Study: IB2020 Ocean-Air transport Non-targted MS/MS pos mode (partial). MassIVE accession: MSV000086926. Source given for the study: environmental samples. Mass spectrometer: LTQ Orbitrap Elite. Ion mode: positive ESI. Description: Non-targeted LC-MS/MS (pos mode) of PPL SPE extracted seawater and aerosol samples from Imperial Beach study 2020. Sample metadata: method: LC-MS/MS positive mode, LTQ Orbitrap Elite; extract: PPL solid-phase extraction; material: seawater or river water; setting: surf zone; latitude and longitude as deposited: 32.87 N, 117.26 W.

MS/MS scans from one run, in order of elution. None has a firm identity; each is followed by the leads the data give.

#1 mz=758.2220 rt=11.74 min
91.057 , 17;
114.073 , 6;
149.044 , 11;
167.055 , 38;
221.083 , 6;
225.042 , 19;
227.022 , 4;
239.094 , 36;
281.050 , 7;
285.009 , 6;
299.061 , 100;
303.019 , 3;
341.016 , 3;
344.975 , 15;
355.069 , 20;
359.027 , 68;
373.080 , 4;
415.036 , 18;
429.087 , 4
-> Likely siloxane background ion. (p = 0.95)

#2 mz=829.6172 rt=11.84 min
109.101 , 8 <C8H13+>;
186.209 , 4;
189.843 , 5;
278.933 , 5;
280.186 , 5;
321.239 , 30 <C18H34NaO3+>;
331.204 , 5 <C24H27O+>;
337.272 , 11 <C21H37O3+>;
359.438 , 7;
531.363 , 100 <C30H52NaO6+>;
585.679 , 5;
657.506 , 25;
717.314 , 5;
796.849 , 5;
829.616 , 58 <C48H86NaO9+ precursor>
-> Tentative composition C48H86NaO9+.

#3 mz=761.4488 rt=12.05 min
230.993 , 6 <C6H8NaO6S+>;
249.003 , 5 <C6H10NaO7S+>;
285.241 , 8 <C17H33O3+>;
307.223 , 4 <C17H32NaO3+>;
325.234 , 47 <C17H34NaO4+>;
326.237 , 4;
535.431 , 100 <C31H60NaO5+>;
536.434 , 19;
551.246 , 3
-> Tentatively the lipid SQDG 28:0 (C37H70O12S, [M+Na]+). (p = 0.69)

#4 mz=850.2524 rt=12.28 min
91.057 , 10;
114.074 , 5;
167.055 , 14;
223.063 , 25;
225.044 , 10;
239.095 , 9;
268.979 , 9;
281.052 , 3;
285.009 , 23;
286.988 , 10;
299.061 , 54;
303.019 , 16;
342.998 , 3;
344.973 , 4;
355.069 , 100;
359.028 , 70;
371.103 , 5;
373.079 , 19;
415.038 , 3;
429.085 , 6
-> Likely siloxane background ion. (p = 0.95)

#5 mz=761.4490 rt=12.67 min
230.993 , 6 <C6H8NaO6S+>;
249.003 , 6 <C6H10NaO7S+>;
285.241 , 11 <C17H33O3+>;
307.223 , 6 <C17H32NaO3+>;
325.234 , 46 <C17H34NaO4+>;
535.431 , 100 <C31H60NaO5+>;
551.248 , 3
-> Tentatively the lipid SQDG 28:0 (C37H70O12S, [M+Na]+). (p = 0.67)

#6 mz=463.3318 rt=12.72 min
239.081 , 15 <C14H11N2O2+>;
251.081 , 49 <C15H11N2O2+>;
350.198 , 95 <C22H26N2O2+•>;
351.206 , 100 <C22H27N2O2+>;
363.206 , 6 <C23H27N2O2+>;
364.209 , 20;
445.317 , 3;
463.332 , 73 <C30H43N2O2+ precursor>
-> Tentatively 1,4-bis(octylamino)anthracene-9,10-dione, CCCCCCCCNc1ccc(NCCCCCCCC)c2c1C(=O)c1ccccc1C2=O or a related isomer (C30H42N2O2, [M+H]+). (p = 0.53).
Ranked candidates for C30H42N2O2 [M+H]+: 1,4-bis(octylamino)anthracene-9,10-dione, CCCCCCCCNc1ccc(NCCCCCCCC)c2c1C(=O)c1ccccc1C2=O 0.26; 1,4-bis(2-ethylhexylamino)anthracene-9,10-dione, CCCCC(CC)CNc1ccc(NCC(CC)CCCC)c2c1C(=O)c1ccccc1C2=O 0.26; none of these 0.48

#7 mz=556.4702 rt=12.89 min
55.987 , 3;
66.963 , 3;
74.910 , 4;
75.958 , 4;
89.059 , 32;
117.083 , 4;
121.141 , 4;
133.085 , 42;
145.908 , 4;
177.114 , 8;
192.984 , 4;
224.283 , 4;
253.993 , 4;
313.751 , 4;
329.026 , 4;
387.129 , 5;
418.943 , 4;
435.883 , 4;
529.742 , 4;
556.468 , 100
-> Low-mass fragments fit 89.059 C4H9O2+.

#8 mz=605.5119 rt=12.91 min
323.255 , 100 <C18H36NaO3+>
-> Tentative composition C36H70NaO5+. (p = 0.89)

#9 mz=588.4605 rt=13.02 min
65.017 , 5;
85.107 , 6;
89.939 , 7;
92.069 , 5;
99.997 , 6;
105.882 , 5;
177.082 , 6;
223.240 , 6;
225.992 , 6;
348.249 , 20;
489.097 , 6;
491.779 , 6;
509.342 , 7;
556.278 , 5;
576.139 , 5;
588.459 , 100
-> The ion is C34H63NNaO5+. This scan alone may not settle the call.

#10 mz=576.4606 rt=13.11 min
195.123 , 1;
334.234 , 22 <C18H33NNaO3+>;
335.237 , 3;
348.251 , 1;
576.459 , 100 <C33H63NNaO5+ precursor>
-> Likely NAGly 15:0/16:0, CCCCCCCCCCCCCCC(=O)OC(CCCCCCCC)CCCCCCC(=O)NCC(=O)O or a close isomer (C33H63NO5, [M+Na]+). Class: Carboxylic acids and derivatives. (p = 0.89).
Ranked candidates for C33H63NO5 [M+Na]+: Topostin B-553, CCCCCCCCCCCCCC(CC(=O)NCC(=O)O)OC(=O)CCCCCCCCCCCC(C)C 0.29; NAGly 15:0/16:0, CCCCCCCCCCCCCCC(=O)OC(CCCCCCCC)CCCCCCC(=O)NCC(=O)O 0.26; CC(C)CCCCCCCCCCCC(=O)OC(CCCCCCCCCCC(C)C)CC(=O)NCC(=O)O 0.08; CC(C)CCCCCCCCCCCC(CC(=O)NCC(=O)O)OC(=O)CCCCCCCCCCC(C)C 0.05; none of these 0.32

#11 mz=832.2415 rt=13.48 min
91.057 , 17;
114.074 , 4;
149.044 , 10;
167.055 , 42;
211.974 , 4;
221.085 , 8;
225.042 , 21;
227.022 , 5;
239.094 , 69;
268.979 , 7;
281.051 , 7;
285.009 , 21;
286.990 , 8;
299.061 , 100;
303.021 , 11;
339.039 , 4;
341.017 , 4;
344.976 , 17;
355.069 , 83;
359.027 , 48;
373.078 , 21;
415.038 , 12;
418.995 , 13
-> Likely siloxane background ion. (p = 0.95)

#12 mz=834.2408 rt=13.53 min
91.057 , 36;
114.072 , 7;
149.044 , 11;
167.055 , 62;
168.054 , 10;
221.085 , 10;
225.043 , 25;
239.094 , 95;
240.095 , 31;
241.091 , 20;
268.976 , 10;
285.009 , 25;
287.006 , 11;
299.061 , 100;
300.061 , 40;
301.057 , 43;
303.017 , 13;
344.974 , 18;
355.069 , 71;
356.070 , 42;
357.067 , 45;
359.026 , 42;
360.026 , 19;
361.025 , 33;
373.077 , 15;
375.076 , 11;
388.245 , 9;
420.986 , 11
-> Low-mass fragments fit 168.054 C10H6N3+, 149.044 C5H9O5+.

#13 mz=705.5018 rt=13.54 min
71.085 , 12 <C5H11+>;
85.101 , 10 <C6H13+>;
327.077 , 67 <C18H16O4P+>;
453.217 , 100 <C27H34O4P+>;
579.358 , 61 <C36H52O4P+>;
620.429 , 9;
705.500 , 14 <C45H70O4P+ precursor>
-> Tentative composition C45H70O4P+. (p = 0.67).
Ranked candidates for C45H69O4P [M+H]+: tris(2-nonylphenyl) phosphate, CCCCCCCCCc1ccccc1OP(=O)(Oc1ccccc1CCCCCCCCC)Oc1ccccc1CCCCCCCCC 0.09; tris[2-(7-methyloctyl)phenyl] phosphate, CC(C)CCCCCCc1ccccc1OP(=O)(Oc1ccccc1CCCCCCC(C)C)Oc1ccccc1CCCCCCC(C)C 0.07; tris(4-nonylphenyl) phosphate, CCCCCCCCCc1ccc(OP(=O)(Oc2ccc(CCCCCCCCC)cc2)Oc2ccc(CCCCCCCCC)cc2)cc1 0.07; CCCCCCC(C)(C)c1ccc(OP(=O)(Oc2ccc(C(C)(C)CCCCCC)cc2)Oc2ccc(C(C)(C)CCCCCC)cc2)cc1 (in silico) 0.04; none of these 0.73

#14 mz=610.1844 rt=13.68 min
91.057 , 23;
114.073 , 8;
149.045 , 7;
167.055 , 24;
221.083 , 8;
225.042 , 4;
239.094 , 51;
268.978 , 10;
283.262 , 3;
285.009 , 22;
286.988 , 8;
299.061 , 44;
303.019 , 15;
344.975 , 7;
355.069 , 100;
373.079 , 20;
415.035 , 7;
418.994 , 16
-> Likely siloxane background ion. (p = 0.95)

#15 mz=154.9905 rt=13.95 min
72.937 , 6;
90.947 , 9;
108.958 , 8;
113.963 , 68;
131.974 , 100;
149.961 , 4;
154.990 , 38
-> Likely inorganic or metal-containing ion. (p = 0.80)

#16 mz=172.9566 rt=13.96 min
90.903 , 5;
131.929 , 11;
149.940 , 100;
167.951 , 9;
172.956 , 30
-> Likely inorganic or metal-containing ion. (p = 0.80)

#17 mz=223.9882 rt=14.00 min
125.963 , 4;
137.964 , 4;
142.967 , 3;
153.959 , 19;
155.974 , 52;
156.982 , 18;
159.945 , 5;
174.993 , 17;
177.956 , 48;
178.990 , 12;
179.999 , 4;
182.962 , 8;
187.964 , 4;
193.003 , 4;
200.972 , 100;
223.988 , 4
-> Likely inorganic or metal-containing ion. (p = 0.80)

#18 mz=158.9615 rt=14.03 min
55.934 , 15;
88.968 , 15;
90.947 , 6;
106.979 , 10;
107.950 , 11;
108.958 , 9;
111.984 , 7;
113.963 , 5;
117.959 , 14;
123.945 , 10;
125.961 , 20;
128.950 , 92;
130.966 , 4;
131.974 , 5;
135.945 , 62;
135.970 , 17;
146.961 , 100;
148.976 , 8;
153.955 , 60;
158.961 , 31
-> Likely inorganic or metal-containing ion. (p = 0.80)

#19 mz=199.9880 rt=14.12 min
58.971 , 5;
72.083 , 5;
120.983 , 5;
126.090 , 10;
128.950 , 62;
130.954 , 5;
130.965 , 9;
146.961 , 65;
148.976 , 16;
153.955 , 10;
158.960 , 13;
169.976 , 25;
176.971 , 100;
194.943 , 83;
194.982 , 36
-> Likely inorganic or metal-containing ion. (p = 0.80)
